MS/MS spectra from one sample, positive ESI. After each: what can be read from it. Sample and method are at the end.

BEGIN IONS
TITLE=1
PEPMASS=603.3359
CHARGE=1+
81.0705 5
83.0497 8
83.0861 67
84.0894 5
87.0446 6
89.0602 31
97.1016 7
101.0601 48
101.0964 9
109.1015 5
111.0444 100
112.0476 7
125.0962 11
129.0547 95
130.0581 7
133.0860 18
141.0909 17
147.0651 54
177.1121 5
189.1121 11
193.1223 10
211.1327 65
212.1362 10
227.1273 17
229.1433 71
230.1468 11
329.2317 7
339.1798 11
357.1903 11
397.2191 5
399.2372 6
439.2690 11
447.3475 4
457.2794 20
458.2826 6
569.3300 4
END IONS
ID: Ion formula probably C30H51O12+. Another ion of the same compound would help confirm this. Confidence 0.68. Elutes at 5.0 min.
Annotated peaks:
- m/z 81.0705 C6H9+
- m/z 83.0497 C5H7O+
- m/z 83.0861 C6H11+
- m/z 87.0446 C4H7O2+
- m/z 89.0602 C4H9O2+
- m/z 97.1016 C7H13+
- m/z 101.0601 C5H9O2+
- m/z 101.0964 C6H13O+
- m/z 109.1015 C8H13+
- m/z 111.0444 C6H7O2+
- m/z 125.0962 C8H13O+
- m/z 129.0547 C6H9O3+
- m/z 141.0909 C8H13O2+
- m/z 147.0651 C6H11O4+
- m/z 189.1121 C9H17O4+
- m/z 193.1223 C12H17O2+
- m/z 211.1327 C12H19O3+
- m/z 227.1273 C12H19O4+
- m/z 229.1433 C12H21O4+
- m/z 329.2317 C18H33O5+
- m/z 339.1798 C18H27O6+
- m/z 357.1903 C18H29O7+
- m/z 399.2372 C21H35O7+
- m/z 439.2690 C24H39O7+
- m/z 447.3475 C28H47O4+
- m/z 457.2794 C24H41O8+

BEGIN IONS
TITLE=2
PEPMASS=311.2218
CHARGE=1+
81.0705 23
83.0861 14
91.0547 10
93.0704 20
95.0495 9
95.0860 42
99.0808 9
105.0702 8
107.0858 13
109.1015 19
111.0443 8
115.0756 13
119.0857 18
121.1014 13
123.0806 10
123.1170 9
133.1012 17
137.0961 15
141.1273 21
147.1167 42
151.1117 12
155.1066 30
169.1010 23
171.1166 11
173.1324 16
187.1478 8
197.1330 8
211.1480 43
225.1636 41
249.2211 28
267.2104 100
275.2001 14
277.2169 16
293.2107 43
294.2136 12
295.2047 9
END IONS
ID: The ion is C18H31O4+. A better scan would help confirm this. Confidence 0.94. Elutes at 5.0 min.
Annotated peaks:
- m/z 81.0705 C6H9+
- m/z 83.0861 C6H11+
- m/z 91.0547 C7H7+
- m/z 93.0704 C7H9+
- m/z 95.0495 C6H7O+
- m/z 95.0860 C7H11+
- m/z 99.0808 C6H11O+
- m/z 105.0702 C8H9+
- m/z 107.0858 C8H11+
- m/z 109.1015 C8H13+
- m/z 111.0443 C6H7O2+
- m/z 115.0756 C6H11O2+
- m/z 119.0857 C9H11+
- m/z 121.1014 C9H13+
- m/z 123.0806 C8H11O+
- m/z 123.1170 C9H15+
- m/z 137.0961 C9H13O+
- m/z 141.1273 C9H17O+
- m/z 147.1167 C11H15+
- m/z 151.1117 C10H15O+
- m/z 155.1066 C9H15O2+
- m/z 169.1010 C13H13+
- m/z 171.1166 C13H15+
- m/z 197.1330 C15H17+
- m/z 211.1480 C16H19+
- m/z 225.1636 C17H21+
- m/z 249.2211 C17H29O+
- m/z 275.2001 C18H27O2+
- m/z 293.2107 C18H29O3+

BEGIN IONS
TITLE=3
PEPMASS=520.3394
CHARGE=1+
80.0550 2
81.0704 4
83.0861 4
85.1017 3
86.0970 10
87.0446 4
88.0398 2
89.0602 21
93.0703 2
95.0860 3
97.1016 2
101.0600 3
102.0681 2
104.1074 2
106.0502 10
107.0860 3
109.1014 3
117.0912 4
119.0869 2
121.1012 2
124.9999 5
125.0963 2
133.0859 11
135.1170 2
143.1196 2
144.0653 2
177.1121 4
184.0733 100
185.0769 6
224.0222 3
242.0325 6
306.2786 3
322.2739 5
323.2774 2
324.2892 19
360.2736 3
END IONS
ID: A weak lead: LPC 18:2, C26H50NO7P, [M+H]+. A better scan would help confirm this. Confidence 0.55. Elutes at 5.0 min.
Annotated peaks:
- m/z 83.0861 C6H11+
- m/z 86.0970 C5H12N+
- m/z 106.0502 C3H8NO3+
- m/z 124.9999 C2H6O4P+
- m/z 184.0733 C5H15NO4P+
- m/z 322.2739 C20H36NO2+
- m/z 324.2892 C20H38NO2+

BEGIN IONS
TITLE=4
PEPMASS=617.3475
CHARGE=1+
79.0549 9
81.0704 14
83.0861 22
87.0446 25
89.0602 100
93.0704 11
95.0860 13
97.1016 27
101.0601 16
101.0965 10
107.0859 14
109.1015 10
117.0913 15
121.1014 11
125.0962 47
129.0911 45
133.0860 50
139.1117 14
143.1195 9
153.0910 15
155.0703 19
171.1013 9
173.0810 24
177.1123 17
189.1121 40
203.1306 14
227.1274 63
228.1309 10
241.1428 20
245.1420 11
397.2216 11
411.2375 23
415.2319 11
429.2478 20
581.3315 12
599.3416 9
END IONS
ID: Small ions: 155.0703 C8H11O3+, 139.1117 C9H15O+, 129.0911 C7H13O2+, 125.0962 C8H13O+, 121.1014 C9H13+, 117.0913 C6H13O2+, 109.1015 C8H13+, 107.0859 C8H11+, 101.0965 C6H13O+, 101.0601 C5H9O2+, 97.1016 C7H13+, 95.0860 C7H11+, 93.0704 C7H9+, 89.0602 C4H9O2+, 87.0446 C4H7O2+, 83.0861 C6H11+, 81.0704 C6H9+, 79.0549 C6H7+. Possible markers: 89.0602 (polyethylene glycol unit). No formula scored well. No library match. Elutes at 5.0 min.

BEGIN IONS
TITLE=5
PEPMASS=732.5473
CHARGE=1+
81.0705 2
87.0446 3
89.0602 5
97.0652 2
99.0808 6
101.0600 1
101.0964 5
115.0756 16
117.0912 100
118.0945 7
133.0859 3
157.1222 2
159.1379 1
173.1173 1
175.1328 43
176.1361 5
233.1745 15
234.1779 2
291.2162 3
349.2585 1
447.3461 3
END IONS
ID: [M+NH4]+ of C36H74O13; best candidate, uncertain: PPG (12), CC(O)COC(C)COC(C)COC(C)COC(C)COC(C)COC(C)COC(C)COC(C)COC(C)COC(C)COC(C)CO. Likely class: Organooxygen compounds. Confidence 0.69. Elutes at 5.0 min.
Structure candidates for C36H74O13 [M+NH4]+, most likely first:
- PPG (12), CC(O)COC(C)COC(C)COC(C)COC(C)COC(C)COC(C)COC(C)COC(C)COC(C)COC(C)COC(C)CO 0.69
- OCCCOCCCOCCCOCCCOCCCOCCCOCCCOCCCOCCCOCCCOCCCOCCCO 0.05
- none of these 0.26
Annotated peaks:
- m/z 89.0602 C4H9O2+
- m/z 99.0808 C6H11O+
- m/z 101.0964 C6H13O+
- m/z 115.0756 C6H11O2+
- m/z 117.0912 C6H13O2+
- m/z 175.1328 C9H19O3+
- m/z 233.1745 C12H25O4+

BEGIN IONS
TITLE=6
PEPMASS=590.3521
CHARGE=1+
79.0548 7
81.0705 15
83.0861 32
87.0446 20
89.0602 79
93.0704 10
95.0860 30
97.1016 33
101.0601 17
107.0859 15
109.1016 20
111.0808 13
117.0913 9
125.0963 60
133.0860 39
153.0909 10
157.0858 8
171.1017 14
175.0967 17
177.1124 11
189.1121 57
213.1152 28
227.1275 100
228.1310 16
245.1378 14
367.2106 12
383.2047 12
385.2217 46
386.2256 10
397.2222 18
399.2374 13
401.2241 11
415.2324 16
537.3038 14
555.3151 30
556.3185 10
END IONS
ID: Ion formula probably C29H52NO11+. A better scan would help confirm this. Confidence 0.86. Elutes at 5.0 min.
Annotated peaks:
- m/z 79.0548 C6H7+
- m/z 81.0705 C6H9+
- m/z 83.0861 C6H11+
- m/z 87.0446 C4H7O2+
- m/z 89.0602 C4H9O2+
- m/z 93.0704 C7H9+
- m/z 95.0860 C7H11+
- m/z 97.1016 C7H13+
- m/z 101.0601 C5H9O2+
- m/z 107.0859 C8H11+
- m/z 109.1016 C8H13+
- m/z 111.0808 C7H11O+
- m/z 117.0913 C6H13O2+
- m/z 125.0963 C8H13O+
- m/z 153.0909 C9H13O2+
- m/z 157.0858 C8H13O3+
- m/z 171.1017 C9H15O3+
- m/z 175.0967 C8H15O4+
- m/z 189.1121 C9H17O4+
- m/z 213.1152 C14H15NO+•
- m/z 227.1275 C12H19O4+
- m/z 245.1378 C12H21O5+
- m/z 385.2217 C20H33O7+
- m/z 397.2222 C21H33O7+
- m/z 399.2374 C21H35O7+
- m/z 415.2324 C21H35O8+

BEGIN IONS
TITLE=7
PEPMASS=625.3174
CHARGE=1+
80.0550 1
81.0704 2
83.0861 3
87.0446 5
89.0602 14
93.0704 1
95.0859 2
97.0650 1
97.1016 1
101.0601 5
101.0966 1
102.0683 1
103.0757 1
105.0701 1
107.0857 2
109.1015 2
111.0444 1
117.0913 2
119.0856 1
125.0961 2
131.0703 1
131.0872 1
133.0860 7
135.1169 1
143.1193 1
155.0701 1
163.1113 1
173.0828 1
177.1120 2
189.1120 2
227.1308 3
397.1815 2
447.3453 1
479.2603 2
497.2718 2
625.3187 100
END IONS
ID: C30H50NaO12+; most likely C30H50O12 as [M+Na]+. No structure assigned. Another ion of the same compound would help confirm this. Confidence 0.74. Elutes at 5.0 min.
Annotated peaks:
- m/z 81.0704 C6H9+
- m/z 83.0861 C6H11+
- m/z 87.0446 C4H7O2+
- m/z 89.0602 C4H9O2+
- m/z 93.0704 C7H9+
- m/z 95.0859 C7H11+
- m/z 97.0650 C6H9O+
- m/z 97.1016 C7H13+
- m/z 101.0601 C5H9O2+
- m/z 101.0966 C6H13O+
- m/z 103.0757 C5H11O2+
- m/z 105.0701 C8H9+
- m/z 107.0857 C8H11+
- m/z 109.1015 C8H13+
- m/z 111.0444 C6H7O2+
- m/z 117.0913 C6H13O2+
- m/z 119.0856 C9H11+
- m/z 125.0961 C8H13O+
- m/z 131.0703 C6H11O3+
- m/z 135.1169 C10H15+
- m/z 155.0701 C8H11O3+
- m/z 163.1113 C11H15O+
- m/z 189.1120 C9H17O4+
- m/z 447.3453 C26H48NaO4+
- m/z 497.2718 C24H42NaO9+
- m/z 625.3187 C30H50NaO12+ (precursor)

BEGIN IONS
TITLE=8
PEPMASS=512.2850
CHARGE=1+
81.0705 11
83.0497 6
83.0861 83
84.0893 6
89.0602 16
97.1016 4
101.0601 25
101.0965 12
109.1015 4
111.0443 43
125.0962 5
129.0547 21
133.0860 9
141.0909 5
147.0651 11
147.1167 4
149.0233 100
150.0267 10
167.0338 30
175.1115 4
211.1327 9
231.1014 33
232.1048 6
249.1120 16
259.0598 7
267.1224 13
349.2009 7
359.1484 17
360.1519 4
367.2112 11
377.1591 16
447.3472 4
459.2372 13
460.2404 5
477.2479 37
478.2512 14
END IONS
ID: Ion formula probably C26H42NO9+. Confidence 0.55. Elutes at 5.0 min.
Structure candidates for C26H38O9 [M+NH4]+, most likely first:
- O=C(O)CCCCC(=O)OCCCCCCOC(=O)c1ccc(C(=O)OCCCCCCO)cc1 0.24
- none of these 0.76
Annotated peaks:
- m/z 81.0705 C6H9+
- m/z 83.0497 C5H7O+
- m/z 83.0861 C6H11+
- m/z 89.0602 C4H9O2+
- m/z 101.0601 C5H9O2+
- m/z 101.0965 C6H13O+
- m/z 109.1015 C8H13+
- m/z 111.0443 C6H7O2+
- m/z 125.0962 C8H13O+
- m/z 129.0547 C6H9O3+
- m/z 141.0909 C8H13O2+
- m/z 147.0651 C6H11O4+
- m/z 147.1167 C11H15+
- m/z 149.0233 C8H5O3+
- m/z 167.0338 C8H7O4+
- m/z 211.1327 C12H19O3+
- m/z 231.1014 C14H15O3+
- m/z 249.1120 C14H17O4+
- m/z 259.0598 C14H11O5+
- m/z 267.1224 C14H19O5+
- m/z 349.2009 C20H29O5+
- m/z 367.2112 C20H31O6+
- m/z 459.2372 C26H35O7+
- m/z 477.2479 C26H37O8+

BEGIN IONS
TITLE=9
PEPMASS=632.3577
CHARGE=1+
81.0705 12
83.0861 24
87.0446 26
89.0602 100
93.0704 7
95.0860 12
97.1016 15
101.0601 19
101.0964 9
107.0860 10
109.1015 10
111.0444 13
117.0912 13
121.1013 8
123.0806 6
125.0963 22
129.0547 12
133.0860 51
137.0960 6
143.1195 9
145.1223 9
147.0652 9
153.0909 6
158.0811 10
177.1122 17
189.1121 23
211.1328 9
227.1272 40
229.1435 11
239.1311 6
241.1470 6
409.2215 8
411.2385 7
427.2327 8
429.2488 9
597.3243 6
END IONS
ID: Small ions: 158.0811 C7H12NO3+, 145.1223 C8H17O2+, 137.0960 C9H13O+, 129.0547 C6H9O3+, 125.0963 C8H13O+, 123.0806 C8H11O+, 121.1013 C9H13+, 117.0912 C6H13O2+, 111.0444 C6H7O2+, 109.1015 C8H13+, 107.0860 C8H11+, 101.0964 C6H13O+, 101.0601 C5H9O2+, 97.1016 C7H13+, 95.0860 C7H11+, 93.0704 C7H9+, 89.0602 C4H9O2+, 87.0446 C4H7O2+, 83.0861 C6H11+, 81.0705 C6H9+. Possible markers: 89.0602 (polyethylene glycol unit). No formula scored well. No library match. Elutes at 5.0 min.

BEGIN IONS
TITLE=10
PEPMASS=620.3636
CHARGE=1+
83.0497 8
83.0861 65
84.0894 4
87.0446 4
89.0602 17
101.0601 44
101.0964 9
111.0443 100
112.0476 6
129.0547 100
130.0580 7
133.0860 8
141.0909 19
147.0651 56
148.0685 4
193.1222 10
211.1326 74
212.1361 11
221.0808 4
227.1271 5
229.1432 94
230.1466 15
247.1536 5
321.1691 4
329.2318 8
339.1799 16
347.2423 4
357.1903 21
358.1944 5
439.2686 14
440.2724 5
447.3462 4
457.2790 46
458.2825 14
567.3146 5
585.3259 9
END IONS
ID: C30H54NO12+; most likely C30H50O12 as [M+NH4]+. No structure assigned. Confidence 0.83. Elutes at 5.0 min.
Structure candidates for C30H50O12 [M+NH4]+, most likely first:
- O=C(O)CCCCC(=O)OCCCCCCOC(=O)CCCCC(=O)OCCCCCCOC(=O)CCCCC(=O)O (in silico) 0.21
- none of these 0.79
Annotated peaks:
- m/z 83.0497 C5H7O+
- m/z 83.0861 C6H11+
- m/z 87.0446 C4H7O2+
- m/z 89.0602 C4H9O2+
- m/z 101.0601 C5H9O2+
- m/z 101.0964 C6H13O+
- m/z 111.0443 C6H7O2+
- m/z 129.0547 C6H9O3+
- m/z 141.0909 C8H13O2+
- m/z 147.0651 C6H11O4+
- m/z 193.1222 C12H17O2+
- m/z 211.1326 C12H19O3+
- m/z 229.1432 C12H21O4+
- m/z 247.1536 C12H23O5+
- m/z 329.2318 C18H33O5+
- m/z 339.1799 C18H27O6+
- m/z 357.1903 C18H29O7+
- m/z 439.2686 C24H39O7+
- m/z 447.3462 C28H47O4+
- m/z 457.2790 C24H41O8+
- m/z 585.3259 C30H49O11+

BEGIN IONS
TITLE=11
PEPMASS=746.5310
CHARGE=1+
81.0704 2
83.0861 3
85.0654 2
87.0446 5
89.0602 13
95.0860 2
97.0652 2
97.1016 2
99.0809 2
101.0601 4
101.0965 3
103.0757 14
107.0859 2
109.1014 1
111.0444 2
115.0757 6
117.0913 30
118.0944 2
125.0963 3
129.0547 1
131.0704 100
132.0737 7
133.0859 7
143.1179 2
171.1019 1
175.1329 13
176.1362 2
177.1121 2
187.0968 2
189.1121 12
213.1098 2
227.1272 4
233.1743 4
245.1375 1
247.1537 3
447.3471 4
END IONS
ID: Small ions: 131.0704 C6H11O3+, 117.0913 C6H13O2+, 115.0757 C6H11O2+, 103.0757 C5H11O2+, 89.0602 C4H9O2+. Ranked ion formulas (unconfirmed): C40H77NO9P+ (89% of fragment height); C42H72N3O8+ (93% of fragment height). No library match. Elutes at 5.0 min.

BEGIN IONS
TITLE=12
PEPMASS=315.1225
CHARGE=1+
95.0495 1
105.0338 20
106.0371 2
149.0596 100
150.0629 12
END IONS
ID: [M+H]+ of C18H18O5; best candidate, uncertain: Diethylene glycol dibenzoate, O=C(OCCOCCOC(=O)c1ccccc1)c1ccccc1. Confidence 0.54. Elutes at 5.0 min.
Structure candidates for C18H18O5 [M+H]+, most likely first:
- Diethylene glycol dibenzoate, O=C(OCCOCCOC(=O)c1ccccc1)c1ccccc1 0.54
- none of these 0.46
Annotated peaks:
- m/z 105.0338 C7H5O+
- m/z 149.0596 C9H9O2+

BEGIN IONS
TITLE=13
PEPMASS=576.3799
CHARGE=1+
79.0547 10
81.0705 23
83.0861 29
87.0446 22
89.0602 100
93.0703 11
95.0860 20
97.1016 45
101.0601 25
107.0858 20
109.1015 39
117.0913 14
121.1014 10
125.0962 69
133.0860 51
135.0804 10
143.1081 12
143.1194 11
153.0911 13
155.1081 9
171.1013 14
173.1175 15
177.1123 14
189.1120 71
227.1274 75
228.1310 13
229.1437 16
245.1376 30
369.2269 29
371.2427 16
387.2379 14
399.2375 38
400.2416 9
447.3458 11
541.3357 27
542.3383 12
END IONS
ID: Ion formula probably C26H58NO10S+. This spectrum alone may not be enough to confirm it. Confidence 0.59. Elutes at 5.0 min.
Structure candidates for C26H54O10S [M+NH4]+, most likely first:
- CCCCCCCCCCCCCCOCCOCCOCCOCCOCCOCCOS(=O)(=O)O 0.31
- none of these 0.69
Annotated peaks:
- m/z 79.0547 C6H7+
- m/z 81.0705 C6H9+
- m/z 83.0861 C6H11+
- m/z 87.0446 C4H7O2+
- m/z 89.0602 C4H9O2+
- m/z 93.0703 C7H9+
- m/z 95.0860 C7H11+
- m/z 97.1016 C7H13+
- m/z 101.0601 C5H9O2+
- m/z 107.0858 C8H11+
- m/z 109.1015 C8H13+
- m/z 117.0913 C6H13O2+
- m/z 121.1014 C9H13+
- m/z 125.0962 C8H13O+
- m/z 135.0804 C9H11O+
- m/z 153.0911 C9H13O2+
- m/z 171.1013 C9H15O3+
- m/z 173.1175 C9H17O3+
- m/z 189.1120 C9H17O4+
- m/z 227.1274 C12H19O4+
- m/z 229.1437 C12H21O4+

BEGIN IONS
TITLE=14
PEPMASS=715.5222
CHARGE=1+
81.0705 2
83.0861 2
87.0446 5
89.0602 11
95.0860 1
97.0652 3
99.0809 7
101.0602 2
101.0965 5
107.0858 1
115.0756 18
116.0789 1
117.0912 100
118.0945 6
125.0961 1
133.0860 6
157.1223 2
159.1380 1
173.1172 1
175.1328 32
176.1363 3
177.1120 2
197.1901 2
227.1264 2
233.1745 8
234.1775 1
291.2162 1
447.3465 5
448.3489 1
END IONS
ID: [M+H]+ of C36H74O13; best candidate, uncertain: PPG (12), CC(O)COC(C)COC(C)COC(C)COC(C)COC(C)COC(C)COC(C)COC(C)COC(C)COC(C)COC(C)CO. Likely class: Organooxygen compounds. Confidence 0.68. Elutes at 5.0 min.
Structure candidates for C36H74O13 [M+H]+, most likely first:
- PPG (12), CC(O)COC(C)COC(C)COC(C)COC(C)COC(C)COC(C)COC(C)COC(C)COC(C)COC(C)COC(C)CO 0.68
- none of these 0.32
Annotated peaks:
- m/z 87.0446 C4H7O2+
- m/z 89.0602 C4H9O2+
- m/z 99.0809 C6H11O+
- m/z 101.0965 C6H13O+
- m/z 115.0756 C6H11O2+
- m/z 117.0912 C6H13O2+
- m/z 175.1328 C9H19O3+
- m/z 233.1745 C12H25O4+

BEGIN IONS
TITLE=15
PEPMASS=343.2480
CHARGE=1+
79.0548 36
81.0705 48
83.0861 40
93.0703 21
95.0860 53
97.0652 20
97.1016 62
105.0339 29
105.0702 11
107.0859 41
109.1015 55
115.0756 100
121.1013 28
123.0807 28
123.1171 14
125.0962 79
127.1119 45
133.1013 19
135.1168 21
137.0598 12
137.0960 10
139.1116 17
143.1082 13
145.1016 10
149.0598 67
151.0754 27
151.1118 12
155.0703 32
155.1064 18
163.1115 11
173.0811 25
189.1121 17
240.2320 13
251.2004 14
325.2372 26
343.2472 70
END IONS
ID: Ion formula probably C19H35O5+. A better scan would help confirm this. Confidence 0.88. Elutes at 5.0 min.
Annotated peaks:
- m/z 79.0548 C6H7+
- m/z 81.0705 C6H9+
- m/z 83.0861 C6H11+
- m/z 93.0703 C7H9+
- m/z 95.0860 C7H11+
- m/z 97.0652 C6H9O+
- m/z 97.1016 C7H13+
- m/z 105.0339 C7H5O+
- m/z 105.0702 C8H9+
- m/z 107.0859 C8H11+
- m/z 109.1015 C8H13+
- m/z 115.0756 C6H11O2+
- m/z 121.1013 C9H13+
- m/z 123.0807 C8H11O+
- m/z 123.1171 C9H15+
- m/z 125.0962 C8H13O+
- m/z 127.1119 C8H15O+
- m/z 135.1168 C10H15+
- m/z 137.0598 C8H9O2+
- m/z 137.0960 C9H13O+
- m/z 139.1116 C9H15O+
- m/z 145.1016 C11H13+
- m/z 149.0598 C9H9O2+
- m/z 151.0754 C9H11O2+
- m/z 151.1118 C10H15O+
- m/z 155.0703 C8H11O3+
- m/z 155.1064 C9H15O2+
- m/z 163.1115 C11H15O+
- m/z 173.0811 C8H13O4+
- m/z 189.1121 C9H17O4+
- m/z 251.2004 C16H27O2+
- m/z 325.2372 C19H33O4+
- m/z 343.2472 C19H35O5+ (precursor)

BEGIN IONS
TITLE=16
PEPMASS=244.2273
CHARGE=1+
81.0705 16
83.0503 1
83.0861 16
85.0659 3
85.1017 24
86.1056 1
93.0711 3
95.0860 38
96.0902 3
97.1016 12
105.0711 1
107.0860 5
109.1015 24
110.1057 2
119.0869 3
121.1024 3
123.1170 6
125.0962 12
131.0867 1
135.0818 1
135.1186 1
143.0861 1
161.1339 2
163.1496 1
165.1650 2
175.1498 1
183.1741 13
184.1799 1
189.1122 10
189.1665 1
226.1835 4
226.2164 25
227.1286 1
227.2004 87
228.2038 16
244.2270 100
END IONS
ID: Tentatively N-lauroylethanolamine, CCCCCCCCCCCC(=O)NCCO or a related isomer (C14H29NO2, [M+H]+). Confidence 0.51. Elutes at 5.0 min.
Structure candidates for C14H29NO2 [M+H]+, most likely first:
- N-lauroylethanolamine, CCCCCCCCCCCC(=O)NCCO 0.51
- N-(3-hydroxypropyl)undecanamide, CCCCCCCCCCC(=O)NCCCO 0.11
- 2-aminoethyl dodecanoate, CCCCCCCCCCCC(=O)OCCN 0.05
- none of these 0.33
Annotated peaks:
- m/z 81.0705 C6H9+
- m/z 83.0861 C6H11+
- m/z 85.1017 C6H13+
- m/z 95.0860 C7H11+
- m/z 97.1016 C7H13+
- m/z 107.0860 C8H11+
- m/z 109.1015 C8H13+
- m/z 123.1170 C9H15+
- m/z 125.0962 C8H13O+
- m/z 183.1741 C12H23O+
- m/z 226.2164 C14H28NO+
- m/z 227.2004 C14H27O2+
- m/z 244.2270 C14H30NO2+ (precursor)

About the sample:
Species: Homo sapiens
Acquired on: Q Exactive
Preparation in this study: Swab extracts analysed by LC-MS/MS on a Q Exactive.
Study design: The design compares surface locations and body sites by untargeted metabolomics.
Sample metadata: area: left; material: skin swab
Project: MS Human habitat Group 3
